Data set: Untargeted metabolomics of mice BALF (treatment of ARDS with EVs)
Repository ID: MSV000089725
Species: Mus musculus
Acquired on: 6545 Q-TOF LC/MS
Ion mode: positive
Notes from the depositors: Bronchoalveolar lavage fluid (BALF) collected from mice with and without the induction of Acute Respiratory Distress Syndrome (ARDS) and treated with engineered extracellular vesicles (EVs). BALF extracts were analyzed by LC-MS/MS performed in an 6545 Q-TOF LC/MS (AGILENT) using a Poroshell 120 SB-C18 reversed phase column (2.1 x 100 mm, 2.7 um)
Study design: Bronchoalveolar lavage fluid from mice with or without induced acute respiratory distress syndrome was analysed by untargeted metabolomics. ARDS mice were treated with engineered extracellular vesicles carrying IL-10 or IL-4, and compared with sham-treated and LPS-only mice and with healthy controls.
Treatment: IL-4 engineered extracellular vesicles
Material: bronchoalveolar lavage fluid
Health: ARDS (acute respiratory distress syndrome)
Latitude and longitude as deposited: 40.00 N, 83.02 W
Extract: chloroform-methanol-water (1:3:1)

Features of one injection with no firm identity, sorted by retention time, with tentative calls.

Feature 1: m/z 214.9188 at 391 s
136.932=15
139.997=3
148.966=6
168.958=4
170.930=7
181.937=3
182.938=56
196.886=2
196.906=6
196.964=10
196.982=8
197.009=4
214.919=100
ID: Likely inorganic or metal-containing ion. Estimated probability 0.80.

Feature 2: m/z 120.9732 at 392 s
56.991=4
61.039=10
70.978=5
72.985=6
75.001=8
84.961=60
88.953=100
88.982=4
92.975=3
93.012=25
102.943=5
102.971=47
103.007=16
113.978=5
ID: Likely inorganic or metal-containing ion. Estimated probability 0.80.

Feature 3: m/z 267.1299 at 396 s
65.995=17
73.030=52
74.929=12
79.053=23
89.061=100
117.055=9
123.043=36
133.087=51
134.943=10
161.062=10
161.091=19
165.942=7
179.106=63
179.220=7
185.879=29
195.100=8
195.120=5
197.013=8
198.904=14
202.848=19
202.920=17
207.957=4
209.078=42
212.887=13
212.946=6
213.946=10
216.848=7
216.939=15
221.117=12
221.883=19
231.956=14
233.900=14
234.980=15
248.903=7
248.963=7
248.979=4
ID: Unassigned.

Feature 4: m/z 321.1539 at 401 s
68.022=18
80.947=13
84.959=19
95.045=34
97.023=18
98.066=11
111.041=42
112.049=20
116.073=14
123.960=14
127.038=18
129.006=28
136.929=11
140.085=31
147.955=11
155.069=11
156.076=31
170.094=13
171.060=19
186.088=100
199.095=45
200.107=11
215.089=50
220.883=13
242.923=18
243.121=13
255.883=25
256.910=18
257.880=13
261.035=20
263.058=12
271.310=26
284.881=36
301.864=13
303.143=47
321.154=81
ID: Mass differences fit H2O to 303.143.

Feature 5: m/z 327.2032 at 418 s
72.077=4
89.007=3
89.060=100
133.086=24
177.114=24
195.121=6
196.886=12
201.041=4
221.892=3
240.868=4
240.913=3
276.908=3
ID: C14H30O8, seen as [M+H]+; assigned to heptaethylene glycol, OCCOCCOCCOCCOCCOCCOCCO. Class: Organooxygen compounds. A better scan would help confirm this. Estimated probability 0.92.
Ranked candidates for C14H30O8 [M+H]+: heptaethylene glycol, OCCOCCOCCOCCOCCOCCOCCO: 0.92 | not listed: 0.08
Peak assignments: 89.060 C4H9O2+ | 133.086 C6H13O3+

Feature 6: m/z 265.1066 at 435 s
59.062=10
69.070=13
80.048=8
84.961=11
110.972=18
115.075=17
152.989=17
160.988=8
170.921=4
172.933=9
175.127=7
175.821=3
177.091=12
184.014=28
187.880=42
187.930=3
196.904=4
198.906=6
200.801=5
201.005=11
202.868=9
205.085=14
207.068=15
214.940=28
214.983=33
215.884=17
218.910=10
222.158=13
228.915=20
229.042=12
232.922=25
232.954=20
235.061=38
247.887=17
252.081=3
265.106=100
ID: Mass differences fit C2H4O2 to 205.085.

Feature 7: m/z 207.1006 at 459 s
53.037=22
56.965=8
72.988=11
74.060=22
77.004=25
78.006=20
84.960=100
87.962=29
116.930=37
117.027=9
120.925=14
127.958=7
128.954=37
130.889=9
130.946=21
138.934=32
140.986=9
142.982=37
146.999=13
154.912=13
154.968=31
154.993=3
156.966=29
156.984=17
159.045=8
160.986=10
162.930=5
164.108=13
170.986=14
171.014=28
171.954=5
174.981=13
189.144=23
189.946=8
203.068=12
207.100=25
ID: No confident match or formula.

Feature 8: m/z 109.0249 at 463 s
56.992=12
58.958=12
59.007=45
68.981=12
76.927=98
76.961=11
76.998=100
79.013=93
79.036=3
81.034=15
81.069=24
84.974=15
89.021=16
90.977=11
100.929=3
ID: Mass differences fit CH2O to 79.013, CH4O to 76.998.

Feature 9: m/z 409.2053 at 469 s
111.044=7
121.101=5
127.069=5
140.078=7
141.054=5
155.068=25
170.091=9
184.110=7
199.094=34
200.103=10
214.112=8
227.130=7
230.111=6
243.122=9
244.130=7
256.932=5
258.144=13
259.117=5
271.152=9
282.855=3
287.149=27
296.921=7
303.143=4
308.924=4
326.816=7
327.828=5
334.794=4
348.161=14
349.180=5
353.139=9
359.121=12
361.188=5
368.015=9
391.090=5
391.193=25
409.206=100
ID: Mass differences fit H2O to 391.193.

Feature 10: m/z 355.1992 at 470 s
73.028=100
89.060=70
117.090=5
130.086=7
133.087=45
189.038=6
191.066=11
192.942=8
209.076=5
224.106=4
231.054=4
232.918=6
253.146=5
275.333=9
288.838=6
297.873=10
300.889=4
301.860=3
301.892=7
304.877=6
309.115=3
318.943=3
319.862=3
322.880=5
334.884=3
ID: Candidate ion formulas, none certain: C16H27N4O5+ 0.16; C15H31O9+ 0.11.

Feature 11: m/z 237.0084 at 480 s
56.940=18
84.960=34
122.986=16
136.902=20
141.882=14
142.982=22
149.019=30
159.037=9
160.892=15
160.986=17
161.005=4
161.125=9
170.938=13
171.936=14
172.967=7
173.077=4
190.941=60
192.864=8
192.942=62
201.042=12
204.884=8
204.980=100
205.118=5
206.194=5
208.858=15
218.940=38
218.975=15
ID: Likely inorganic or metal-containing ion. Estimated probability 0.65.

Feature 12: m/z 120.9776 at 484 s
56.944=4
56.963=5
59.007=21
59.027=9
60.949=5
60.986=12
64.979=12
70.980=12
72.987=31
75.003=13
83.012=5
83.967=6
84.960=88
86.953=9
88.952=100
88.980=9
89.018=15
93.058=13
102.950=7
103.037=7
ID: Likely inorganic or metal-containing ion. Estimated probability 0.80.

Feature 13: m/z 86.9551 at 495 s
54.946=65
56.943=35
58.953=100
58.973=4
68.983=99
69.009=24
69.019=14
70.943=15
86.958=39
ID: Likely inorganic or metal-containing ion. Estimated probability 0.65.

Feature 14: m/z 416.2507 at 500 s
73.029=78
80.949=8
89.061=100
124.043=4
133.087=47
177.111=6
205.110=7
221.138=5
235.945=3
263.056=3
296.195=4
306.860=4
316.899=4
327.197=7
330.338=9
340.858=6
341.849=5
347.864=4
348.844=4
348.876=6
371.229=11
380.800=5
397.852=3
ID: Ion formula probably C17H38NO10+. This ion alone may not settle the call. Estimated probability 0.84.
Peak assignments: 73.029 C3H5O2+ | 89.061 C4H9O2+ | 133.087 C6H13O3+ | 371.229 C16H35O9+ (loss of CH3NO)

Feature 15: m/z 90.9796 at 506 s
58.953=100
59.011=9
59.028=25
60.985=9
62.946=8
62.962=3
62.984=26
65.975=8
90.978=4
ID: Likely inorganic or metal-containing ion. Estimated probability 0.80.
